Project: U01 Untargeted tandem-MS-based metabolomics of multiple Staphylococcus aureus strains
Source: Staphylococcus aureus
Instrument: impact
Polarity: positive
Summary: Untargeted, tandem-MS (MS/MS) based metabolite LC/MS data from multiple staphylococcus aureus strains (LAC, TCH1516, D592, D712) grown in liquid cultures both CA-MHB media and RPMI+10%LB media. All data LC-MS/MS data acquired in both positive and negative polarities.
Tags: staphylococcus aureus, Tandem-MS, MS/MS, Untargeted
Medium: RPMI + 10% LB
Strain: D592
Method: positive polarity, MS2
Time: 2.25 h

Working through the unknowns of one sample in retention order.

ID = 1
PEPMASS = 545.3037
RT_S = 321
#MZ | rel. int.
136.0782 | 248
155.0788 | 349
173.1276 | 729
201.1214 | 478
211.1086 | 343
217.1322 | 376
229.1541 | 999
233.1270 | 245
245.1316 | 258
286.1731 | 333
Unassigned.

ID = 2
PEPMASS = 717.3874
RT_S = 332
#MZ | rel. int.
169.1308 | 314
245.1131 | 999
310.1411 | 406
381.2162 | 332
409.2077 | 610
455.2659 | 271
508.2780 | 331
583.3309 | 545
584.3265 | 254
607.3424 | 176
Unknown.

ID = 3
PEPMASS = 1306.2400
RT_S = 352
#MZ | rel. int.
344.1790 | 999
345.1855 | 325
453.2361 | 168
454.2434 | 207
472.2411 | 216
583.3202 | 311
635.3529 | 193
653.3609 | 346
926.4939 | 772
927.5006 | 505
Not annotated.

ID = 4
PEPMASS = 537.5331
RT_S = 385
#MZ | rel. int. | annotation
281.0432 | 43 | 
281.2938 | 223 | C18H37N2+
282.2790 | 999 | C18H36NO+
283.2813 | 274 | 
284.2868 | 32 | 
285.0119 | 34 | 
299.3024 | 172 | C18H39N2O+
300.2987 | 85 | 
355.0676 | 47 | 
537.5291 | 53 | C34H69N2O2+ (precursor)
[M+H]+ of C34H68N2O2; a weak lead is N-[2-(hexadecanoylamino)ethyl]hexadecanamide, CCCCCCCCCCCCCCCC(=O)NCCNC(=O)CCCCCCCCCCCCCCC or something close to it. Confidence 0.66.
Chance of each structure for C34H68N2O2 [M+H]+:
  N-[2-(hexadecanoylamino)ethyl]hexadecanamide, CCCCCCCCCCCCCCCC(=O)NCCNC(=O)CCCCCCCCCCCCCCC (0.66)
  other (0.34)

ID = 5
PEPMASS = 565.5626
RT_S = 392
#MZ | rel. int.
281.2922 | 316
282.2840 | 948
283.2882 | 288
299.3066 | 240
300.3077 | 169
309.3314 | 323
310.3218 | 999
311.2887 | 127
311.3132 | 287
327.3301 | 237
Composition C36H73N2O2+; not identified further. This scan alone may not settle the call. Some main peaks are unassigned, so the spectrum may be mixed.

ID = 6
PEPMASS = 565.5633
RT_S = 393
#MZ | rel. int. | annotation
281.2876 | 159 | 
282.2780 | 771 | C18H36NO+
283.2792 | 200 | 
299.3083 | 150 | 
300.3098 | 84 | 
309.3189 | 284 | 
310.3083 | 999 | C20H40NO+
311.3068 | 152 | C19H39N2O+
327.3150 | 110 | 
327.3416 | 310 | 
Likely N-[2-(hexadecanoylamino)ethyl]octadecanamide, CCCCCCCCCCCCCCCCCC(=O)NCCNC(=O)CCCCCCCCCCCCCCC or a close isomer (C36H72N2O2, [M+H]+). This scan alone may not settle the call. Confidence 0.71.
Chance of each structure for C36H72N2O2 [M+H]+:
  N-[2-(hexadecanoylamino)ethyl]octadecanamide, CCCCCCCCCCCCCCCCCC(=O)NCCNC(=O)CCCCCCCCCCCCCCC (0.71)
  other (0.29)

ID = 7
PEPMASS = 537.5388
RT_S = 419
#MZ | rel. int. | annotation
281.2998 | 161 | 
282.2793 | 999 | C18H36NO+
283.2405 | 36 | 
283.2926 | 131 | 
299.3060 | 122 | C18H39N2O+
300.3034 | 34 | 
310.3087 | 34 | 
537.5347 | 32 | C34H69N2O2+ (precursor)
[M+H]+ of C34H68N2O2; a weak lead is N-[2-(hexadecanoylamino)ethyl]hexadecanamide, CCCCCCCCCCCCCCCC(=O)NCCNC(=O)CCCCCCCCCCCCCCC or something close to it. Confidence 0.69.
Chance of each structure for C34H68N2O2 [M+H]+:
  N-[2-(hexadecanoylamino)ethyl]hexadecanamide, CCCCCCCCCCCCCCCC(=O)NCCNC(=O)CCCCCCCCCCCCCCC (0.69)
  other (0.31)
